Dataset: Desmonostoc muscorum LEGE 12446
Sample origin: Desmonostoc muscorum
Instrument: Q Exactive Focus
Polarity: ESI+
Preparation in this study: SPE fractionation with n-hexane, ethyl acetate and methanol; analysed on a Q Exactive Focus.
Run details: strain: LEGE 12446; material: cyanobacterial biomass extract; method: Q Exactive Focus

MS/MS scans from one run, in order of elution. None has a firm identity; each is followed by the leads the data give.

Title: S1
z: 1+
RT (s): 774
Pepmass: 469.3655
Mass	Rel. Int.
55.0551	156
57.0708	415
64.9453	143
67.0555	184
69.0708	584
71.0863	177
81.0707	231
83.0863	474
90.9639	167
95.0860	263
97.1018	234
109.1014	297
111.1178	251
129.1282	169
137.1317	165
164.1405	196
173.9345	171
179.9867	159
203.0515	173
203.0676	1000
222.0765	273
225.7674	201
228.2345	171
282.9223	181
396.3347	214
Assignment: Tentative composition C29H50NaO3+. This ion alone may not settle the call.
Annotated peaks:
m/z 55.0551 C4H7+
m/z 57.0708 C4H9+
m/z 67.0555 C5H7+
m/z 69.0708 C5H9+
m/z 71.0863 C5H11+
m/z 81.0707 C6H9+
m/z 83.0863 C6H11+
m/z 95.0860 C7H11+
m/z 97.1018 C7H13+
m/z 109.1014 C8H13+
m/z 111.1178 C8H15+
m/z 129.1282 C8H17O+

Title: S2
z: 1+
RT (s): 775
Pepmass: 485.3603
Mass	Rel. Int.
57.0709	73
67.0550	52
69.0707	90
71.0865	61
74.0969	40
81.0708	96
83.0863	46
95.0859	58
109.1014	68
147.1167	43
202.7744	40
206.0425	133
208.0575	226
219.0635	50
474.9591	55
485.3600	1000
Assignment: Low-mass fragments fit 109.1014 C8H13+, 95.0859 C7H11+, 83.0863 C6H11+, 81.0708 C6H9+, 74.0969 C4H12N+, 71.0865 C5H11+, 69.0707 C5H9+, 67.0550 C5H7+. No formula scored well. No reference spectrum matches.

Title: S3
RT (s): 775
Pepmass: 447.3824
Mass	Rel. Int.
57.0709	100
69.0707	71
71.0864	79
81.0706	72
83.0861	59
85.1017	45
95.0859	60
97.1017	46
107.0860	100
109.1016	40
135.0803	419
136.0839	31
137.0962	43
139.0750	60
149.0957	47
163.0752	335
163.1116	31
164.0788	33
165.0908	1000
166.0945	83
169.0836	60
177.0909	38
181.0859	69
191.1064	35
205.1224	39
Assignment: Low-mass fragments fit 107.0860 C8H11+, 95.0859 C7H11+, 83.0861 C6H11+, 81.0706 C6H9+, 71.0864 C5H11+, 69.0707 C5H9+. No formula scored well. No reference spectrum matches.

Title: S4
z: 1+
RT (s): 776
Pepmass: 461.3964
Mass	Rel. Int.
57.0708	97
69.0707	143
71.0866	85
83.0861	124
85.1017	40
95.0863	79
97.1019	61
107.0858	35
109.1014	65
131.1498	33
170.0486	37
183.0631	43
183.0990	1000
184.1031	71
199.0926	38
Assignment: Low-mass fragments fit 109.1014 C8H13+, 97.1019 C7H13+, 95.0863 C7H11+, 83.0861 C6H11+, 69.0707 C5H9+. No formula scored well. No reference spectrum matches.

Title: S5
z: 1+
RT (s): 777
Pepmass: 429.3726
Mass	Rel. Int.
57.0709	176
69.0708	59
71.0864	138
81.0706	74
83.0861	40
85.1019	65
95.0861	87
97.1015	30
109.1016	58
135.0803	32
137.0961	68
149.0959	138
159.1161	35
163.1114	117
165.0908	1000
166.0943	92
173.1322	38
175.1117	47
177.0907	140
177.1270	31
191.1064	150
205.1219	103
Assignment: Composition C29H49O2+; not identified further. A better scan would help confirm this.

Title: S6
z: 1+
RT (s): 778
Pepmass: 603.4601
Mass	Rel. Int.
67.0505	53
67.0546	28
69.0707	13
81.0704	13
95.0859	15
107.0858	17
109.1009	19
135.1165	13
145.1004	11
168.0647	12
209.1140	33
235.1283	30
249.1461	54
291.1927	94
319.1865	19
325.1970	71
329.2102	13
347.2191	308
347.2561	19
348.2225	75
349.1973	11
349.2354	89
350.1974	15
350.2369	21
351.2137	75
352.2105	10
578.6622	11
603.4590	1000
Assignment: Low-mass fragments fit 107.0858 C8H11+, 67.0546 C5H7+. No formula scored well. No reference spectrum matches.

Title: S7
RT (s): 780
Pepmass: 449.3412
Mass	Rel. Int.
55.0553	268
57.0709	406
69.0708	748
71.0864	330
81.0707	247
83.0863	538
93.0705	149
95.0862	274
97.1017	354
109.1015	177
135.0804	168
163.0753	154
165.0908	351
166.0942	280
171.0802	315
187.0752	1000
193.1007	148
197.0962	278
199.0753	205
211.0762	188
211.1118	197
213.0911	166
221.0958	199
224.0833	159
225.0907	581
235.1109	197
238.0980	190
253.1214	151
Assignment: Low-mass fragments fit 109.1015 C8H13+, 97.1017 C7H13+, 95.0862 C7H11+, 93.0705 C7H9+, 83.0863 C6H11+, 81.0707 C6H9+, 71.0864 C5H11+, 69.0708 C5H9+. No formula scored well. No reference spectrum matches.

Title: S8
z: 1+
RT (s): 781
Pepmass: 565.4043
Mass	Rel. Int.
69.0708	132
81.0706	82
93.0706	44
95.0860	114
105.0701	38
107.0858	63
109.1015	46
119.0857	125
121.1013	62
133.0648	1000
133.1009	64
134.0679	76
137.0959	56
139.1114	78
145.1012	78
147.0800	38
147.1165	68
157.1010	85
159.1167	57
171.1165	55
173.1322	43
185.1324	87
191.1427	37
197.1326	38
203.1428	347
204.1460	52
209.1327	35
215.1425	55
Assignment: Tentative composition C40H53O2+. The call may need more than this one scan.
Structure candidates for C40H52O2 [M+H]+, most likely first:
Canthaxanthin (Euglenanone), CC(C=CC=C(C)C=CC1=C(C)C(=O)CCC1(C)C)=CC=CC=C(C)C=CC=C(C)C=CC1=C(C)C(=O)CCC1(C)C, p=0.25
CC(C=CC=C(C)C=CC1=CC(=O)C(C)CC1(C)C)=CC=CC=C(C)C=CC=C(C)C=CC1=C(C)C(=O)CCC1(C)C, p=0.05
other, p=0.70
Annotated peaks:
m/z 69.0708 C5H9+
m/z 81.0706 C6H9+
m/z 93.0706 C7H9+
m/z 95.0860 C7H11+
m/z 107.0858 C8H11+
m/z 109.1015 C8H13+
m/z 119.0857 C9H11+
m/z 121.1013 C9H13+
m/z 133.0648 C9H9O+
m/z 145.1012 C11H13+

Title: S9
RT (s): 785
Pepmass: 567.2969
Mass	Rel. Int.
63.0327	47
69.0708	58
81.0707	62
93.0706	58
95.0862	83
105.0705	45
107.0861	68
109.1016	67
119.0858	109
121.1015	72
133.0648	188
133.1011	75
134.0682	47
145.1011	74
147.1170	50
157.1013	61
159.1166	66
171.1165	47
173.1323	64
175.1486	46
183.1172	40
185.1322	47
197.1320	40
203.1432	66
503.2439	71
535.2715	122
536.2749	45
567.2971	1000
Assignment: Low-mass fragments fit 121.1015 C9H13+, 119.0858 C9H11+, 109.1016 C8H13+, 107.0861 C8H11+, 105.0705 C8H9+, 95.0862 C7H11+, 93.0706 C7H9+, 81.0707 C6H9+, 69.0708 C5H9+. No formula scored well. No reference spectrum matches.

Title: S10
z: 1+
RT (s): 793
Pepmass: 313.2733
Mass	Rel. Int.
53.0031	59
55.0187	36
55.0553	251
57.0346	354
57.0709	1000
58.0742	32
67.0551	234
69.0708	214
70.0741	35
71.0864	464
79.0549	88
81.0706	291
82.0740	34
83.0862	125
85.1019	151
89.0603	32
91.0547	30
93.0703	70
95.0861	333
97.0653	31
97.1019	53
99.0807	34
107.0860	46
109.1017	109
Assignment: Probably MG 16:0, C19H38O4, as [M+H-H2O]+.
Annotated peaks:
m/z 53.0031 C3HO+
m/z 55.0553 C4H7+
m/z 57.0346 C3H5O+
m/z 57.0709 C4H9+
m/z 67.0551 C5H7+
m/z 69.0708 C5H9+
m/z 71.0864 C5H11+
m/z 79.0549 C6H7+
m/z 81.0706 C6H9+
m/z 83.0862 C6H11+
m/z 85.1019 C6H13+
m/z 93.0703 C7H9+
m/z 95.0861 C7H11+
m/z 97.1019 C7H13+
m/z 107.0860 C8H11+
m/z 109.1017 C8H13+

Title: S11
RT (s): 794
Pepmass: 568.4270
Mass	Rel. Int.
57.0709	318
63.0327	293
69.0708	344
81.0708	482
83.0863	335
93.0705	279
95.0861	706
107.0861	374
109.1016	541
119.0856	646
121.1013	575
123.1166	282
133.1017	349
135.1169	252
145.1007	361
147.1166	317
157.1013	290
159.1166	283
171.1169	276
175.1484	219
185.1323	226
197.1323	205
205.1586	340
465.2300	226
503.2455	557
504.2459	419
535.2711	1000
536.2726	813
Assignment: Low-mass fragments fit 133.1017 C10H13+, 109.1016 C8H13+, 107.0861 C8H11+, 95.0861 C7H11+, 93.0705 C7H9+, 83.0863 C6H11+, 81.0708 C6H9+, 69.0708 C5H9+. No formula scored well. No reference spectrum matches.

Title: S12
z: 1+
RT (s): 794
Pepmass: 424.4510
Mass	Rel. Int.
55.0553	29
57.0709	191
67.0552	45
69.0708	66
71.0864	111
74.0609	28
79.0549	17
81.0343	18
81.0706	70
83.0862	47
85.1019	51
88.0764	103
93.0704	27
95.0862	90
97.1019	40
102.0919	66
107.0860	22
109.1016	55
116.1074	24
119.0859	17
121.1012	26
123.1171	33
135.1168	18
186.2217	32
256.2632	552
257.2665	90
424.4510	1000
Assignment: Low-mass fragments fit 123.1171 C9H15+, 109.1016 C8H13+, 102.0919 C5H12NO+, 97.1019 C7H13+, 95.0862 C7H11+, 88.0764 C4H10NO+, 85.1019 C6H13+, 83.0862 C6H11+, 81.0706 C6H9+, 74.0609 C3H8NO+, 71.0864 C5H11+, 69.0708 C5H9+. No formula scored well. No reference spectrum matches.

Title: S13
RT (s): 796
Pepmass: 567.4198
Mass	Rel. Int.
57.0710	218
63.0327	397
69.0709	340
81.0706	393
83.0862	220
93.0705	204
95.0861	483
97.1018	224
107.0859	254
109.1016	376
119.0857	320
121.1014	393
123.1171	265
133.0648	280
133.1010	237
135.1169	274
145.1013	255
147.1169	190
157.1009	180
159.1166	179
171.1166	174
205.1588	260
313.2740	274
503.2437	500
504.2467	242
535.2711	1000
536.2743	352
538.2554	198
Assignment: C40H55O2+; most likely C40H54O2 as [M+H]+. No structure assigned. A better scan would help confirm this.
Structure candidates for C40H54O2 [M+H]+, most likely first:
3'-Hydroxyechinenone, CC(C=CC=C(C)C=CC1=C(C)CC(O)CC1(C)C)=CC=CC=C(C)C=CC=C(C)C=CC1=C(C)C(=O)CCC1(C)C, p=0.14
4'-hydroxyechinenone, CC(C=CC=C(C)C=CC1=C(C)C(=O)CCC1(C)C)=CC=CC=C(C)C=CC=C(C)C=CC1=C(C)C(O)CCC1(C)C, p=0.08
CC(C=CC=C(C)C=CC1=C(C)C(=O)CCC1(C)C)=CC=CC=C(C)C=CC=C(C)C=CC1=C(C)CCC(O)C1(C)C, p=0.04
other, p=0.74
Annotated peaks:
m/z 57.0710 C4H9+
m/z 69.0709 C5H9+
m/z 81.0706 C6H9+
m/z 83.0862 C6H11+
m/z 93.0705 C7H9+
m/z 95.0861 C7H11+
m/z 97.1018 C7H13+
m/z 107.0859 C8H11+
m/z 109.1016 C8H13+
m/z 119.0857 C9H11+
m/z 121.1014 C9H13+
m/z 123.1171 C9H15+
m/z 133.0648 C9H9O+
m/z 135.1169 C10H15+
m/z 145.1013 C11H13+
m/z 147.1169 C11H15+

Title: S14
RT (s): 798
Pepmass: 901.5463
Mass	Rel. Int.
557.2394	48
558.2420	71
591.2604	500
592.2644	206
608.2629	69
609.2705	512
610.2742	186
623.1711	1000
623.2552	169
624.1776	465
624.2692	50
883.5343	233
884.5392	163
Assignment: Tentative composition C55H73N4O7+.

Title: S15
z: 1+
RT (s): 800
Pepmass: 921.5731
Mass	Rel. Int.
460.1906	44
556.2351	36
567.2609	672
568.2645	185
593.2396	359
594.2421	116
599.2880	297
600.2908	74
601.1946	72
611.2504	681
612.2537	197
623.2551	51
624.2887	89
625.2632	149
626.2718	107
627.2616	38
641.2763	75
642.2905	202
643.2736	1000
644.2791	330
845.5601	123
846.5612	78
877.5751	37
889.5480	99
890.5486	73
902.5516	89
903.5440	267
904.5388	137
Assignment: Tentative composition C55H77N4O8+.

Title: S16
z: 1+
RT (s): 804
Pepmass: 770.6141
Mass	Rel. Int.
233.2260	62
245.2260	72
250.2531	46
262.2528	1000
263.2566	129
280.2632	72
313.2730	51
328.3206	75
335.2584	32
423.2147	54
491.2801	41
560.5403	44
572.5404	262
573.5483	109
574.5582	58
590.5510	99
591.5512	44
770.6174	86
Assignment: Tentative composition C44H84NO9+. The call may need more than this one scan.

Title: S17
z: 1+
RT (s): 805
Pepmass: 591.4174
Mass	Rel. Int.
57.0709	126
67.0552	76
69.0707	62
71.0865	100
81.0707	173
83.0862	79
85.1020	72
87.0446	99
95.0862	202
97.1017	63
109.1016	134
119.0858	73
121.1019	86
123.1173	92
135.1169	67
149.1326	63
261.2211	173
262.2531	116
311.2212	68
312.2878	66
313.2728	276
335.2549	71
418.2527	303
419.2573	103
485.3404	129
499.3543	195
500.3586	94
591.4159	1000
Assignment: Low-mass fragments fit 123.1173 C9H15+, 121.1019 C9H13+, 119.0858 C9H11+, 109.1016 C8H13+, 97.1017 C7H13+, 95.0862 C7H11+, 87.0446 C4H7O2+, 85.1020 C6H13+, 83.0862 C6H11+, 81.0707 C6H9+, 71.0865 C5H11+, 69.0707 C5H9+. No formula scored well. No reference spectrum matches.

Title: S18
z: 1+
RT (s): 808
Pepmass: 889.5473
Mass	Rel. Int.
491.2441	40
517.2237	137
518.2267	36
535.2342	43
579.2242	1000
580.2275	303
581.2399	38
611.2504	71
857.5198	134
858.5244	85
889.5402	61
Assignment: Tentative composition C54H73N4O7+. The call may need more than this one scan.

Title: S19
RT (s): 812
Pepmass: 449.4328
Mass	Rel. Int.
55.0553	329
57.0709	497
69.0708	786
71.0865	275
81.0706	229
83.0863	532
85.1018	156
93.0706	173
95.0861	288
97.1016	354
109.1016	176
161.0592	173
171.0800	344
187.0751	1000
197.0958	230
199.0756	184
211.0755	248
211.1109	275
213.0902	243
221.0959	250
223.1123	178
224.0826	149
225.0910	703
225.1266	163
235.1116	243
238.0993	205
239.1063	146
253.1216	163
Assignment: Low-mass fragments fit 109.1016 C8H13+, 97.1016 C7H13+, 95.0861 C7H11+, 93.0706 C7H9+, 85.1018 C6H13+, 83.0863 C6H11+, 81.0706 C6H9+, 69.0708 C5H9+. No formula scored well. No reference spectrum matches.
